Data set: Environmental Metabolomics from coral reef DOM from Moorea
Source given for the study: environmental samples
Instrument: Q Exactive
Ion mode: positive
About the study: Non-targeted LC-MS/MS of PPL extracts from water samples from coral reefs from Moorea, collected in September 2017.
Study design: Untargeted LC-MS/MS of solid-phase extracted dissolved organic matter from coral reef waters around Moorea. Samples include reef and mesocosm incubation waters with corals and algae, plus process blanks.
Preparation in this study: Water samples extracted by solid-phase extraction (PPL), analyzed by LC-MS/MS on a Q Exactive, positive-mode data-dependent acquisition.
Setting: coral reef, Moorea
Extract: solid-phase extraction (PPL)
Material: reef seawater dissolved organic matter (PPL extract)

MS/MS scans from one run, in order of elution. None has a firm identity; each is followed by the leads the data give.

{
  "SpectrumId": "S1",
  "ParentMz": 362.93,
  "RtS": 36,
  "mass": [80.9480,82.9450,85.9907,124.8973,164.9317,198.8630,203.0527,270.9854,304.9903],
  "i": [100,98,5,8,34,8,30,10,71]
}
Likely inorganic or metal-containing ion. (p = 0.80)

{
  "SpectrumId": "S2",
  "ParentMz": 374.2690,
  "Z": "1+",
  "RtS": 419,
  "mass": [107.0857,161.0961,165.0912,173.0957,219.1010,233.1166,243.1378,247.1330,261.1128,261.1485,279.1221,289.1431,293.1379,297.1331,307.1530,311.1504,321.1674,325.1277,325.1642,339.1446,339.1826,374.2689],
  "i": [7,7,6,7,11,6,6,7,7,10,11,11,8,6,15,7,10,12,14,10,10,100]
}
By mass alone: 165.0912 C10H13O2+, 107.0857 C8H11+.

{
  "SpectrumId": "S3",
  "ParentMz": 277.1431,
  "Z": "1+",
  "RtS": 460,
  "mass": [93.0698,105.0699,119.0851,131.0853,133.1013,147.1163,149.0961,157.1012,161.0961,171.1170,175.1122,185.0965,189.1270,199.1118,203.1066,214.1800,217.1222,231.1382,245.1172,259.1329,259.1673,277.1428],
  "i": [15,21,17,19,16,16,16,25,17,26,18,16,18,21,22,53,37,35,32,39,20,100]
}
By mass alone: 171.1170 C13H15+, 157.1012 C12H13+, 149.0961 C10H13O+, 147.1163 C11H15+, 133.1013 C10H13+, 131.0853 C10H11+, 119.0851 C9H11+, 105.0699 C8H9+, 93.0698 C7H9+.

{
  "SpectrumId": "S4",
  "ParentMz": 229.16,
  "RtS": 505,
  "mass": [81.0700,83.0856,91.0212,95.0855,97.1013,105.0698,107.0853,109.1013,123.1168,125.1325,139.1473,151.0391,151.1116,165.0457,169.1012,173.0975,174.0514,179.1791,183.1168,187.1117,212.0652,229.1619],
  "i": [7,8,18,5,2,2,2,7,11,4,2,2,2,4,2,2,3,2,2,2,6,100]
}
By mass alone: 169.1012 C13H13+, 151.1116 C10H15O+, 123.1168 C9H15+, 109.1013 C8H13+, 107.0853 C8H11+, 105.0698 C8H9+, 97.1013 C7H13+, 95.0855 C7H11+, 83.0856 C6H11+, 81.0700 C6H9+.

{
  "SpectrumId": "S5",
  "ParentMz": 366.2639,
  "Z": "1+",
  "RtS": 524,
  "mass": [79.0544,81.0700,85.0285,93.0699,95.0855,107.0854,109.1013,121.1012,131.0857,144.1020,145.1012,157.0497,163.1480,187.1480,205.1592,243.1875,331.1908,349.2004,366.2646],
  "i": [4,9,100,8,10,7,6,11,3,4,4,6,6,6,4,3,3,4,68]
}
By mass alone: 163.1480 C12H19+, 157.0497 C7H9O4+, 121.1012 C9H13+, 109.1013 C8H13+, 107.0854 C8H11+, 95.0855 C7H11+, 93.0699 C7H9+, 85.0285 C4H5O2+, 81.0700 C6H9+.
